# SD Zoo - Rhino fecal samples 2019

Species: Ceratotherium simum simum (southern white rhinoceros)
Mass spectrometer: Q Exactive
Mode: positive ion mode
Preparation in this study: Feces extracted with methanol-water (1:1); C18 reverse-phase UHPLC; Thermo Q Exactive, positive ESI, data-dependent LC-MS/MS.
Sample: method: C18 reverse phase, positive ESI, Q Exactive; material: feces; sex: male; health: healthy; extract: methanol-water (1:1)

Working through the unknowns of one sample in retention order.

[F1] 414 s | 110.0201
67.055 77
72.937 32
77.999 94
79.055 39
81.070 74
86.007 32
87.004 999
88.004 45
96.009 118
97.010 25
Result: Not annotated.

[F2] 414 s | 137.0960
55.935 248
67.055 231 C5H7+ (loss of C4H6O)
81.070 272 C6H9+ (loss of C3H4O)
95.086 358 C7H11+ (loss of C2H2O)
109.065 101 C7H9O+ (loss of C2H4)
109.102 289 C8H13+ (loss of CO)
111.968 68
119.086 66 C9H11+ (loss of H2O)
128.951 366
137.096 999 C9H13O+ precursor
Result: Ion formula C9H13O+; adduct and structure open. (p = 1.00)

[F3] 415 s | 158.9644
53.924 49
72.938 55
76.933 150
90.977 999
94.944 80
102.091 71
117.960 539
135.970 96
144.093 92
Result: Likely inorganic or metal-containing ion. (p = 0.80)

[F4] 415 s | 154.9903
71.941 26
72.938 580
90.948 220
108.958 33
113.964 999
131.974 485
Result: Likely inorganic or metal-containing ion. (p = 0.80)

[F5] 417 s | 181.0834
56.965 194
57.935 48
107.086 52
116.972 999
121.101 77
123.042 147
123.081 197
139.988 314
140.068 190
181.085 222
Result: Ion formula probably C8H14NaO3+. The call may need more than this one scan. Much of the strong signal is not assigned to this ion.

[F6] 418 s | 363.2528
57.070 737 C4H9+
85.065 660 C5H9O+
90.977 999
93.070 194 C7H9+
95.086 189 C7H11+
107.086 220 C8H11+
135.117 269 C10H15+
158.965 459
181.122 230 C11H17O2+
363.249 265 C22H35O4+ precursor
Result: Ion formula probably C22H35O4+. (p = 0.87)

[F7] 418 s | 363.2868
57.070 72 C4H9+
69.070 35 C5H9+
85.065 76 C5H9O+
90.977 153
93.070 33 C7H9+
135.117 76 C10H15+
158.964 76
235.206 36 C16H27O+
271.183 33
363.288 999 C21H40NaO3+ precursor
Result: Ion formula probably C21H40NaO3+. Another ion of the same compound would help confirm this. (p = 0.58)

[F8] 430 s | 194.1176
58.066 175 C3H8N+
107.049 31 C7H7O+ (loss of C4H9NO)
111.968 17
135.044 599 C8H7O2+ (loss of C3H9N)
136.048 13
137.097 18
194.118 999 C11H16NO2+ precursor
Result: [M]+ of C11H16NO2; best candidate, uncertain: (4-carboxyphenyl)methyl-trimethylazanium, C[N+](C)(C)Cc1ccc(C(=O)O)cc1. (p = 0.58).
Chance of each structure for C11H16NO2 [M]+: 58% (4-carboxyphenyl)methyl-trimethylazanium, C[N+](C)(C)Cc1ccc(C(=O)O)cc1; 6% (3-carboxyphenyl)methyl-trimethylazanium, C[N+](C)(C)Cc1cccc(C(=O)O)c1; 36% other

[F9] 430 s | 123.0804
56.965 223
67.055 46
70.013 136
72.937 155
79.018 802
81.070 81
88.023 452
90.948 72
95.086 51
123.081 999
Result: Ion C8H11O+, likely [M+H]+ of C8H10O; structure open.

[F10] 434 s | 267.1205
61.064 67 C3H9O+
67.055 65 C5H7+
69.070 77 C5H9+
95.086 111 C7H11+
123.080 91 C8H11O+
179.104 128 C9H16NaO2+ (loss of C3H4O3)
193.083 144 C9H14NaO3+ (loss of C3H6O2)
209.079 303 C9H14NaO4+ (loss of C3H6O)
246.874 87
267.120 999 C12H20NaO5+ precursor
Result: Ion formula probably C12H20NaO5+. (p = 0.74)

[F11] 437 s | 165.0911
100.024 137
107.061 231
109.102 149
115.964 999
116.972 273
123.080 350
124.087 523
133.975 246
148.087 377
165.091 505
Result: Ion C10H13O2+, likely [M+H]+ of C10H12O2; structure open.

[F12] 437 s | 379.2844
69.070 218 C5H9+
93.070 130 C7H9+
107.086 139 C8H11+
121.102 134 C9H13+
135.081 133 C9H11O+
177.127 186 C12H17O+
209.154 169 C13H21O2+
347.259 999 C22H35O3+ (loss of CH4O)
348.261 175
379.283 282 C23H39O4+ precursor
Result: Ion C23H39O4+, likely [M+H]+ of C23H38O4; structure open. (p = 0.78)

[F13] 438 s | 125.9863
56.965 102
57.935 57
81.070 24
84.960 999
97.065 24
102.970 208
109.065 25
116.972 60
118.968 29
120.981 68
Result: Likely calcium adduct ion: CaC3H4NO2+. (p = 0.65)

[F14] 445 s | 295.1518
90.977 217
123.042 508 C5H8NaO2+
137.057 78 C6H10NaO2+
179.068 272 C8H12NaO3+
179.105 82 C9H16NaO2+
181.083 95 C8H14NaO3+
195.100 300 C9H16NaO3+
207.098 82 C10H16NaO3+ (loss of C4H8O2)
237.110 693 C11H18NaO4+ (loss of C3H6O)
295.152 999 C14H24NaO5+ precursor
Result: Ion C14H24NaO5+, likely [M+Na]+ of C14H24O5; structure open. (p = 0.81).
Chance of each structure for C14H24O5 [M+Na]+: 10% CC(CC1COC(C)(C)O1)C1OC(C)(C)OC1C=O; 5% CC=CC1OC(C)(C)OC1C(O)C1COC(C)(C)O1; 85% other

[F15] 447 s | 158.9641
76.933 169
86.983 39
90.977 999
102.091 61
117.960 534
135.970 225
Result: Likely inorganic or metal-containing ion. (p = 0.80)

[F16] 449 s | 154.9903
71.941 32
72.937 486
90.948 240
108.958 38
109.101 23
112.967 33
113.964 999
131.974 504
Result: Likely inorganic or metal-containing ion. (p = 0.80)

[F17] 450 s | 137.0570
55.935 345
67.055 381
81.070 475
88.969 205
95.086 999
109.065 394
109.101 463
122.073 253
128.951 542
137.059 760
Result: Ion formula probably C6H10NaO2+. Possibly formed in the source.

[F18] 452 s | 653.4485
86.097 264 C5H12N+
100.112 999 C6H14N+
146.117 52 C7H16NO2+
147.890 39
228.160 137 C12H22NO3+
285.218 78 C15H29N2O3+
313.248 160 C17H33N2O3+
340.168 37
341.243 96 C18H33N2O4+
625.454 62 C33H61N4O7+ (loss of CO)
Result: [M+H]+ of C34H60N4O8; a weak lead is Sporidesmolide II, CCC(C)C1N=C(O)C(C(C)C)OC(=O)C(CC(C)C)N(C)C(=O)C(C(C)C)N=C(O)C(C(C)C)OC(=O)C(CC(C)C)N=C1O or something close to it. Likely class: Peptidomimetics. (p = 0.61).
Chance of each structure for C34H60N4O8 [M+H]+: 61% Sporidesmolide II, CCC(C)C1N=C(O)C(C(C)C)OC(=O)C(CC(C)C)N(C)C(=O)C(C(C)C)N=C(O)C(C(C)C)OC(=O)C(CC(C)C)N=C1O; 8% CC(C)CC1NC(=O)C(C(C)C)NC(=O)C(C(C)C)OC(=O)C(CC(C)C)N(C)C(=O)C(C(C)C)NC(=O)C(CC(C)C)OC1=O; 31% other

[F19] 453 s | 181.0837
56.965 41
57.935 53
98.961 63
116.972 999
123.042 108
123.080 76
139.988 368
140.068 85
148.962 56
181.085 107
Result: Ion formula probably C8H14NaO3+. The call may need more than this one scan. Much of the strong signal is not assigned to this ion.

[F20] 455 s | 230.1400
99.110 69
131.005 53
148.087 141 C8H10N3+ (loss of C4H6N2)
159.091 61 C10H11N2+ (loss of C2H5N3)
230.140 999 C12H16N5+ precursor
Result: Ion formula probably C12H16N5+. (p = 0.69)

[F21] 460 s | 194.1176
58.066 189 C3H8N+
107.049 20
121.101 17
129.979 17
135.044 588 C8H7O2+ (loss of C3H9N)
136.047 30
137.096 13
194.118 999 C11H16NO2+ precursor
Result: [M]+ of C11H16NO2; best candidate, uncertain: (4-carboxyphenyl)methyl-trimethylazanium, C[N+](C)(C)Cc1ccc(C(=O)O)cc1. (p = 0.58).
Chance of each structure for C11H16NO2 [M]+: 58% (4-carboxyphenyl)methyl-trimethylazanium, C[N+](C)(C)Cc1ccc(C(=O)O)cc1; 6% (3-carboxyphenyl)methyl-trimethylazanium, C[N+](C)(C)Cc1cccc(C(=O)O)c1; 36% other

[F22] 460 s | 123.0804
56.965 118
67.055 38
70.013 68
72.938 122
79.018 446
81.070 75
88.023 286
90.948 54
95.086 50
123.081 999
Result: Ion C8H11O+, likely [M+H]+ of C8H10O; structure open.

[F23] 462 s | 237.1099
62.021 56
121.101 75 C9H13+
123.041 110 C5H8NaO2+
179.068 415 C8H12NaO3+ (loss of C3H6O)
237.110 999 C11H18NaO4+ precursor
Result: Ion formula probably C11H18NaO4+. (p = 0.81)

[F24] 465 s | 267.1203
59.947 62
78.060 77
123.042 236 C5H8NaO2+
132.095 72
179.105 80 C9H16NaO2+ (loss of C3H4O3)
193.083 90 C9H14NaO3+ (loss of C3H6O2)
209.079 272 C9H14NaO4+ (loss of C3H6O)
242.210 73
267.121 999 C12H20NaO5+ precursor
Result: Ion C12H20NaO5+, likely [M+Na]+ of C12H20O5; structure open. (p = 0.70)

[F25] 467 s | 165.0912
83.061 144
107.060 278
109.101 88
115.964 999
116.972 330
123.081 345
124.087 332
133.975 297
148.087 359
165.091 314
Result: Ion C10H13O2+, likely [M+H]+ of C10H12O2; structure open. Much of the strong signal is not assigned to this ion.

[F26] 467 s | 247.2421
81.070 112 C6H9+
93.070 160 C7H9+
95.086 176 C7H11+
107.086 166 C8H11+
109.102 123 C8H13+
121.101 181 C9H13+
124.087 999
135.117 221 C10H15+
149.133 184 C11H17+ (loss of C7H14)
247.242 460 C18H31+ precursor
Result: Ion formula C18H31+; adduct and structure open. (p = 1.00).
Chance of each structure: 16% octadeca-7,9,12-trien-6-ol, CCCCCC=CCC=CC=CC(O)CCCCC as [M+H-H2O]+; 8% octadeca-9,12,15-trien-8-ol, CCC=CCC=CCC=CC(O)CCCCCCC as [M+H-H2O]+; 6% octadeca-3,6,9,12-tetraene, CCC=CCC=CCC=CCC=CCCCCC as [M+H]+; 70% other

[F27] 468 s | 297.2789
57.070 702 C4H9+
69.070 999 C5H9+
81.070 706 C6H9+
83.086 858 C6H11+
95.086 777 C7H11+
97.101 758 C7H13+
121.101 676 C9H13+
135.117 781 C10H15+
247.242 854 C18H31+ (loss of CH6O2)
265.253 621 C18H33O+ (loss of CH4O)
Result: A weak lead: FA 18:1 methyl ester, C19H36O2, [M+H]+. (p = 0.65)

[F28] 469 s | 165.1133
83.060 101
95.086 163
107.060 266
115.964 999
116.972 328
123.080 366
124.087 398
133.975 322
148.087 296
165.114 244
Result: Ion formula probably C8H13N4+.

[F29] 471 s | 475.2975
57.070 214 C4H9+
251.022 71
251.047 926 C12H12O4P+
252.051 51
307.109 747 C16H20O4P+
307.144 53
308.110 55
363.173 999 C20H28O4P+
364.176 102
419.235 116 C24H36O4P+ (loss of C4H8)
Result: Ion C28H44O4P+, likely [M+H]+ of C28H43O4P; structure open. Likely class: Organic phosphoric acids and derivatives. (p = 0.90).
Chance of each structure for C28H43O4P [M+H]+: 30% bis(2,4-ditert-butylphenyl) hydrogen phosphate, CC(C)(C)c1ccc(OP(=O)(O)Oc2ccc(C(C)(C)C)cc2C(C)(C)C)c(C(C)(C)C)c1; 7% bis(2,6-ditert-butylphenyl) hydrogen phosphate, CC(C)(C)c1cccc(C(C)(C)C)c1OP(=O)(O)Oc1c(C(C)(C)C)cccc1C(C)(C)C; 4% CC(C)(C)CC(C)(C)c1ccc(OP(=O)(O)Oc2ccc(C(C)(C)CC(C)(C)C)cc2)cc1; 3% bis(3,5-ditert-butylphenyl) hydrogen phosphate, CC(C)(C)c1cc(OP(=O)(O)Oc2cc(C(C)(C)C)cc(C(C)(C)C)c2)cc(C(C)(C)C)c1; 56% other

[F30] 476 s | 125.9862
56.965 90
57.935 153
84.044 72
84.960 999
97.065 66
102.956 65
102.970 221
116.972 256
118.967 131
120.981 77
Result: Likely inorganic or metal-containing ion. (p = 0.80)
